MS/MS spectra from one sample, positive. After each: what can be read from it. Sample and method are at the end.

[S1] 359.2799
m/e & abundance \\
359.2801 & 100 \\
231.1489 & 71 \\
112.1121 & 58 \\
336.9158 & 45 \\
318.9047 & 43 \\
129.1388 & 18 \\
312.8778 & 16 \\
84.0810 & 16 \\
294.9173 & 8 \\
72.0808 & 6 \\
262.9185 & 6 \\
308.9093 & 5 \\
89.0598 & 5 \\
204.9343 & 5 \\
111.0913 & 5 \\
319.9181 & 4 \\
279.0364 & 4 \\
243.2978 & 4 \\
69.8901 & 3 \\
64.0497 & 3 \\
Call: Tentative composition C21H35N4O+. (p = 0.58). Retention time: 3.8 min.
Fragment ions: 72.0808 = C4H10N+ | 84.0810 = C5H10N+ | 111.0913 = C6H11N2+ | 112.1121 = C7H14N+ | 129.1388 = C7H17N2+ | 231.1489 = C14H19N2O+ | 359.2801 = C21H35N4O+ precursor

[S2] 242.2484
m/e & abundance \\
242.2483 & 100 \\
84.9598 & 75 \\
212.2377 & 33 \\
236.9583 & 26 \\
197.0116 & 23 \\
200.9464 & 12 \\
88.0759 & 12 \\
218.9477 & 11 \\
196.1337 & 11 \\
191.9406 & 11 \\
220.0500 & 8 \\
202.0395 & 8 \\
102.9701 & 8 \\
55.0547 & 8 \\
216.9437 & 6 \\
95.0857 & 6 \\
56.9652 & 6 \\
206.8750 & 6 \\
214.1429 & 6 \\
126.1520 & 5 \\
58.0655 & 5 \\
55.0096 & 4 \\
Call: Tentative composition C15H32NO+. May be an in-source fragment. Much of the strong signal is not assigned to this ion. Retention time: 5.1 min.

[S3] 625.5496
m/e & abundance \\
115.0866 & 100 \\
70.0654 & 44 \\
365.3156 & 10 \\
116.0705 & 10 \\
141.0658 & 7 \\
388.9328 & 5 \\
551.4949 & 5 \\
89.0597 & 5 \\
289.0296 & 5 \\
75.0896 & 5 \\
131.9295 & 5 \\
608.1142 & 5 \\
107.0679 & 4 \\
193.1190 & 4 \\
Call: C37H73N2O5+; most likely C37H72N2O5 as [M+H]+. No structure assigned. Likely class: Carboxylic acids and derivatives. (p = 0.96). Retention time: 6.1 min.
Fragment ions: 70.0654 = C4H8N+ | 115.0866 = C5H11N2O+ | 116.0705 = C5H10NO2+ | 141.0658 = C6H9N2O2+ | 193.1190 = C7H17N2O4+ | 365.3156 = C22H41N2O2+
Possible structures for C37H72N2O5 [M+H]+ (probability): Ornithine-containing lipid, CC(C)CCCCCCCCCCCC(=O)OC(CCCCCCCCCCCC(C)C)CC(=O)NC(CCCN)C(=O)O, p=0.13 | 5-amino-2-(9-decanoyloxydocosanoylamino)pentanoic acid, CCCCCCCCCCCCCC(CCCCCCCC(=O)NC(CCCN)C(=O)O)OC(=O)CCCCCCCCC, p=0.03 | CCCCCCCCCCCCCCCC(=O)OC(CCCCCCCC)CCCCCCC(=O)NC(CCCN)C(=O)O, p=0.03 | something else, p=0.81

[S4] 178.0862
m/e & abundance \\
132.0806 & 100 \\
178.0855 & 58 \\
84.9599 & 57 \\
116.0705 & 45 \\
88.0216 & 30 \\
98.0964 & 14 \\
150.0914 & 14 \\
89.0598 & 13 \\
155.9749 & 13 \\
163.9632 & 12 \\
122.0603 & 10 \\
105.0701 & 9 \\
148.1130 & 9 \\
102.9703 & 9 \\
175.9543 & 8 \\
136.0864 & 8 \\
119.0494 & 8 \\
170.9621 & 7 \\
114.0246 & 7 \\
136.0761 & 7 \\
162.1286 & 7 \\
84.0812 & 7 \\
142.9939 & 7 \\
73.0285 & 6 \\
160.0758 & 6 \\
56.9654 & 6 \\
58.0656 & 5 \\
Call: C10H12NO2+; most likely C10H11NO2 as [M+H]+. No structure assigned. Retention time: 6.4 min.

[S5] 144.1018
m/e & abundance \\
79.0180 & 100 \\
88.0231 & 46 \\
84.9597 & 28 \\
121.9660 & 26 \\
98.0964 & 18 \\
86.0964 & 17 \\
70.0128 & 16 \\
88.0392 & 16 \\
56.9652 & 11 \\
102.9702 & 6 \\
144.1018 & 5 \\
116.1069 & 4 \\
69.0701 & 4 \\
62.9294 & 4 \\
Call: Tentative composition C7H14NO2+. (p = 0.78). Retention time: 6.7 min.
Fragment ions: 69.0701 = C5H9+ | 79.0180 = C5H3O+ | 86.0964 = C5H12N+ | 88.0392 = C3H6NO2+ | 98.0964 = C6H12N+ | 116.1069 = C6H14NO+ | 144.1018 = C7H14NO2+ precursor

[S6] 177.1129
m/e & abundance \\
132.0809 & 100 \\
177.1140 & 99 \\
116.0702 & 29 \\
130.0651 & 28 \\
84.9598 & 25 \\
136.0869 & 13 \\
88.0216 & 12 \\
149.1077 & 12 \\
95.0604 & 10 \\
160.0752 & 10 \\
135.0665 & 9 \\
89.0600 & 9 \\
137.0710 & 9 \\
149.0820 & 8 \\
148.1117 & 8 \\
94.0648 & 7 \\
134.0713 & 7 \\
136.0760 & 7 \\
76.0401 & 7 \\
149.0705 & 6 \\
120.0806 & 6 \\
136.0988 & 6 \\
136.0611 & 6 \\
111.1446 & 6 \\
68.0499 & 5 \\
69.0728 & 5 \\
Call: Tentative composition C9H13N4+. Retention time: 6.9 min.

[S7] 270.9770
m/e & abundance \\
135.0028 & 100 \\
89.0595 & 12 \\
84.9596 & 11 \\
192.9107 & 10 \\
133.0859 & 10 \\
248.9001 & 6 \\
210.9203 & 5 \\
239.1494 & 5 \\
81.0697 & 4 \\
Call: No confident match or formula. Retention time: 6.9 min.

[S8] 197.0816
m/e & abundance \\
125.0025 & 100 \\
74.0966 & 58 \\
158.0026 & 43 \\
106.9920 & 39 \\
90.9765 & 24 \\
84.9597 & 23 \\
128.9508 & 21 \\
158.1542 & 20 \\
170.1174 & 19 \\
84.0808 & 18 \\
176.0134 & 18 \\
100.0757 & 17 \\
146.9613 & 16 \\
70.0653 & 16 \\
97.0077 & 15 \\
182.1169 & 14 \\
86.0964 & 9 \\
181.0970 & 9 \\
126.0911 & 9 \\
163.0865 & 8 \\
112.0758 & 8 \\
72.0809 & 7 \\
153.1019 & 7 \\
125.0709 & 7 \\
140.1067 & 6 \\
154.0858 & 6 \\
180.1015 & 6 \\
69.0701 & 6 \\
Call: Low-mass fragments fit 69.0701 C5H9+. Retention time: 7.0 min.

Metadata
Instrument: Q Exactive
Study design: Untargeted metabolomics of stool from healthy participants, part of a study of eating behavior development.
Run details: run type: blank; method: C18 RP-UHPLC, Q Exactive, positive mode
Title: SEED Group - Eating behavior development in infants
Tags: Metabolomics
MassIVE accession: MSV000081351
